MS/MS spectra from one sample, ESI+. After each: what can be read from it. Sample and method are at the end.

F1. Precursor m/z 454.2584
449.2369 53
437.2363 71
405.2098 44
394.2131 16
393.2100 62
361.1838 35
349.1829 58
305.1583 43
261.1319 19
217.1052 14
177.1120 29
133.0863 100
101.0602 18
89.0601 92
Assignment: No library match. No formula scored well. By mass alone: 133.0863 C6H13O3+, 101.0602 C5H9O2+, 89.0601 C4H9O2+. Retention 3.6 min.

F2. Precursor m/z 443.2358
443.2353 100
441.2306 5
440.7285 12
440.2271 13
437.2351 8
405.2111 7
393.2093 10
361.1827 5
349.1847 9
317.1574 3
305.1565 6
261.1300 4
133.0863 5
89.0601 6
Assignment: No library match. No formula scored well. By mass alone: 133.0863 C6H13O3+, 89.0601 C4H9O2+. Retention 3.6 min.

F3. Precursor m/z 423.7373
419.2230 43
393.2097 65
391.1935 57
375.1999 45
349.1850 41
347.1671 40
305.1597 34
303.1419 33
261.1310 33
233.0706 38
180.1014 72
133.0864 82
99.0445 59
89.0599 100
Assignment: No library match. No formula scored well. By mass alone: 133.0864 C6H13O3+, 99.0445 C5H7O2+, 89.0599 C4H9O2+. Retention 3.6 min.

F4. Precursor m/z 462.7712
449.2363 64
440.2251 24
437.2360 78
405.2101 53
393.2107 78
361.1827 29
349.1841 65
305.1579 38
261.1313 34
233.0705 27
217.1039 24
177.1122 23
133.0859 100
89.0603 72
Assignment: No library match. No formula scored well. By mass alone: 89.0603 C4H9O2+. Retention 3.7 min.

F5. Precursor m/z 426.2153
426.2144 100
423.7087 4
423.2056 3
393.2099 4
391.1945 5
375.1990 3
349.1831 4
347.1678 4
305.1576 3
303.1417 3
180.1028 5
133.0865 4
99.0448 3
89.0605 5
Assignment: Best ion formula, uncertain: C22H28N5O4+. This scan alone may not settle the call. Retention 3.6 min.

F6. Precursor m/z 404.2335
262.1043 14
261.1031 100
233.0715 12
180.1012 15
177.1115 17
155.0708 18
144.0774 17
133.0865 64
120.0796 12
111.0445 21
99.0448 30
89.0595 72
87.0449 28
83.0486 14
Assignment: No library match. Tentative formulas, best first: C17H34N5O4S+ 0.11. By mass alone: 155.0708 C8H11O3+, 144.0774 C5H10N3O2+, 133.0865 C6H13O3+, 111.0445 C6H7O2+, 99.0448 C5H7O2+, 89.0595 C4H9O2+, 87.0449 C4H7O2+. Retention 3.6 min.

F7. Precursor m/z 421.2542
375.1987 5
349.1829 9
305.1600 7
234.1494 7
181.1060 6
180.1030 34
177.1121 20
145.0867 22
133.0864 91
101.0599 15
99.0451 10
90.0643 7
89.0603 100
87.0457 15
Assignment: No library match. Tentative formulas, best first: C19H37N2O8+ 0.13. By mass alone: 145.0867 C7H13O3+, 133.0864 C6H13O3+, 101.0599 C5H9O2+, 99.0451 C5H7O2+, 89.0603 C4H9O2+. Retention 3.6 min.

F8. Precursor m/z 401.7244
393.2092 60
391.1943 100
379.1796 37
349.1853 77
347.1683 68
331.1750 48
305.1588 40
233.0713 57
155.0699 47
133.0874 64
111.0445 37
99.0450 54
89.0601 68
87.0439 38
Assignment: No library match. No formula scored well. By mass alone: 111.0445 C6H7O2+, 99.0450 C5H7O2+, 89.0601 C4H9O2+, 87.0439 C4H7O2+. Retention 3.6 min.

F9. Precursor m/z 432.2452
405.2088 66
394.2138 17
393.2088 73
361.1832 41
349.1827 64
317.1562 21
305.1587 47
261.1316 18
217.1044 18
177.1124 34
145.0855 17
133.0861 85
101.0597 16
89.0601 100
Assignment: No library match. No formula scored well. By mass alone: 89.0601 C4H9O2+. Retention 3.6 min.

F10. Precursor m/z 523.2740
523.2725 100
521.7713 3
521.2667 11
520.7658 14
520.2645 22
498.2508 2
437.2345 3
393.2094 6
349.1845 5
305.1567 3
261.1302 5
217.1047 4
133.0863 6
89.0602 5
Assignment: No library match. No formula scored well. By mass alone: 133.0863 C6H13O3+, 89.0602 C4H9O2+. Retention 3.6 min.

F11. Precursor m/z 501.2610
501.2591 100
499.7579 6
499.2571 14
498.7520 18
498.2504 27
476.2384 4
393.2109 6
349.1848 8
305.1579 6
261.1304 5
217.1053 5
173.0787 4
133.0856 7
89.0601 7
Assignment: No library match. No formula scored well. By mass alone: 89.0601 C4H9O2+. Retention 3.6 min.

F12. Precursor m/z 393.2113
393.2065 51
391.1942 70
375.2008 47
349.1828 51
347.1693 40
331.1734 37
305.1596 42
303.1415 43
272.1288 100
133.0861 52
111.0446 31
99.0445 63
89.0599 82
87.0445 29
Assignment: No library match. No formula scored well. Losses from the precursor: H2O to 375.2008, C2H6O to 347.1693. By mass alone: 111.0446 C6H7O2+, 99.0445 C5H7O2+, 89.0599 C4H9O2+, 87.0445 C4H7O2+. Retention 3.6 min.

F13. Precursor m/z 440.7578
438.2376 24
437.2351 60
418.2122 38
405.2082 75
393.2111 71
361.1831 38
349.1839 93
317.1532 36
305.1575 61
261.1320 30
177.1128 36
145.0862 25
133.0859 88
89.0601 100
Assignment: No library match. No formula scored well. By mass alone: 145.0862 C7H13O3+, 89.0601 C4H9O2+. Retention 3.6 min.

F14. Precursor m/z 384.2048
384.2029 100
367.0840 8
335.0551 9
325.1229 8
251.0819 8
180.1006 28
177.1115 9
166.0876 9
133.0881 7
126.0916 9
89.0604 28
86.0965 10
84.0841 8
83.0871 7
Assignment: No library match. No formula scored well. By mass alone: 166.0876 C9H12NO2+, 126.0916 C7H12NO+, 89.0604 C4H9O2+, 86.0965 C5H12N+. Retention 3.6 min.

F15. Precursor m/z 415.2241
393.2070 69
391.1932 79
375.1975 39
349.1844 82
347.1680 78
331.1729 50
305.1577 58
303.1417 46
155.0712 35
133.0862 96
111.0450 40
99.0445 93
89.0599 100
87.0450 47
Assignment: Ion formula C23H31N2O5+; adduct and structure open. This scan alone may not settle the call. Much of the strong signal is not assigned to this ion. Retention 3.6 min.

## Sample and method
Species: Homo sapiens
Mass spectrometer: maXis
Preparation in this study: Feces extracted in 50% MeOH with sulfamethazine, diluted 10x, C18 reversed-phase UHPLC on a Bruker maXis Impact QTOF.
Treatment: no buffer
Material: feces
Method: C18 RP-UHPLC, Bruker maXis Impact
Clinical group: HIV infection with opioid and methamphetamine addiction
Extract: 50% methanol
Study: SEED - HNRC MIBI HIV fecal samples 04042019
